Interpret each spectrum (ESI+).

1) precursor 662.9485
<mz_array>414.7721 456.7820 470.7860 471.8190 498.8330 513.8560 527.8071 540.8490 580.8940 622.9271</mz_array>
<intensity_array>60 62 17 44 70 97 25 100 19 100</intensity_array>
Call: Reads as inorganic or metal-containing ion. Estimated probability 0.65. tR 3255 s.

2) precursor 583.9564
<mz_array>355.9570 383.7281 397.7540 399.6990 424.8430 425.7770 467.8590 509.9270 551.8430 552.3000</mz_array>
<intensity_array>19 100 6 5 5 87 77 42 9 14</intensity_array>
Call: Reads as inorganic or metal-containing ion. Estimated probability 0.65. tR 3255 s.

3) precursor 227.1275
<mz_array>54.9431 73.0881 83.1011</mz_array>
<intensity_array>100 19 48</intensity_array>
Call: The ion is C12H19O4+. A better scan would help confirm this. Some main peaks are unassigned, so the spectrum may be mixed. tR 3255 s.

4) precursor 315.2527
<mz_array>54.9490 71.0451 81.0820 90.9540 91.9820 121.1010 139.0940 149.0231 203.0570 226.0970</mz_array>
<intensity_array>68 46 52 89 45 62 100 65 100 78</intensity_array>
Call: Not annotated. tR 3254 s.

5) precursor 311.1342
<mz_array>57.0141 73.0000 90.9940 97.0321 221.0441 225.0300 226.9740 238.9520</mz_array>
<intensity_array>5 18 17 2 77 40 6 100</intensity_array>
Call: Reads as siloxane background ion. A better scan would help confirm this. Estimated probability 0.93. tR 3255 s.

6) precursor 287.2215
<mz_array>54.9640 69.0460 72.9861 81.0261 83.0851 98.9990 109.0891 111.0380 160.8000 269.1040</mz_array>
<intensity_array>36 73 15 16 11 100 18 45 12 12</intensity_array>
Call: Tentative composition C16H31O4+. Some main peaks are unassigned, so the spectrum may be mixed. tR 3254 s.

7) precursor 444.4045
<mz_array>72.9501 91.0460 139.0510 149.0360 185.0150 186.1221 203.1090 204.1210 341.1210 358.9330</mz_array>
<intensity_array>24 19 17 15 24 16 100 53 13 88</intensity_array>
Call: The ion is C26H54NO4+. A better scan would help confirm this. Some main peaks are unassigned, so the spectrum may be mixed. tR 3255 s.

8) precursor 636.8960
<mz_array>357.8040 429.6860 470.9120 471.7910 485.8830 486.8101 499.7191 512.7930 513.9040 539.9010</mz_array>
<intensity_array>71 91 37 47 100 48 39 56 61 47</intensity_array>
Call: Reads as inorganic or metal-containing ion. Estimated probability 0.65. tR 3254 s.

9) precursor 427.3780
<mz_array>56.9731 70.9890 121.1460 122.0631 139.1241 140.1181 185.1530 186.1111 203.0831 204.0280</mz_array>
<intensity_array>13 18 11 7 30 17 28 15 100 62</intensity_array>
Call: The ion is C26H51O4+. A better scan would help confirm this. Some main peaks are unassigned, so the spectrum may be mixed. tR 3256 s.

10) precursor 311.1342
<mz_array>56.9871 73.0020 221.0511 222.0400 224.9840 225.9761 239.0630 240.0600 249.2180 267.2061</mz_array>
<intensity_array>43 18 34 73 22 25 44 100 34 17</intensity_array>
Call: Reads as siloxane background ion. A better scan would help confirm this. Estimated probability 0.93. tR 3257 s.

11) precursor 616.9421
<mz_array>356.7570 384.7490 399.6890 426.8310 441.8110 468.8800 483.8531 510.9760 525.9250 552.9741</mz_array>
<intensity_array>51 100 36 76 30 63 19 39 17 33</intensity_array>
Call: Reads as inorganic or metal-containing ion. Estimated probability 0.65. tR 3255 s.

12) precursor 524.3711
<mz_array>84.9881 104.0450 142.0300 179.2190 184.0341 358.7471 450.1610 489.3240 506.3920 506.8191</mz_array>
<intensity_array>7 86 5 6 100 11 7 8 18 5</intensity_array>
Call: The ion is C26H55NO7P+. A better scan would help confirm this. Some main peaks are unassigned, so the spectrum may be mixed. tR 3256 s.

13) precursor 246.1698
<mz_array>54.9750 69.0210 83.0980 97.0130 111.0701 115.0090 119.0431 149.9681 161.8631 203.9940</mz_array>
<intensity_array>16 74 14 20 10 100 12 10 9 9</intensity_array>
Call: Tentative composition C12H24NO4+. Some main peaks are unassigned, so the spectrum may be mixed. tR 3254 s.

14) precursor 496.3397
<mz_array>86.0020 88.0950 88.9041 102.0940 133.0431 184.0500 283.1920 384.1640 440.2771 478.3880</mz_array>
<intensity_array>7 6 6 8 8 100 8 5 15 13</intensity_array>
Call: Tentative composition C24H51NO7P+. A better scan would help confirm this. tR 3255 s.

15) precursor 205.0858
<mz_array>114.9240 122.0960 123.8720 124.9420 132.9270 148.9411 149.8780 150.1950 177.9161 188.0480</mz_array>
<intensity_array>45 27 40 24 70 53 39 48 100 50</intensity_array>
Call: Tentative composition C12H13O3+. Some main peaks are unassigned, so the spectrum may be mixed. tR 3254 s.

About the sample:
Source: Homo sapiens
Instrument: Orbitrap Eclipse
Method: MS/MS in quadrupole linear ion trap
Material: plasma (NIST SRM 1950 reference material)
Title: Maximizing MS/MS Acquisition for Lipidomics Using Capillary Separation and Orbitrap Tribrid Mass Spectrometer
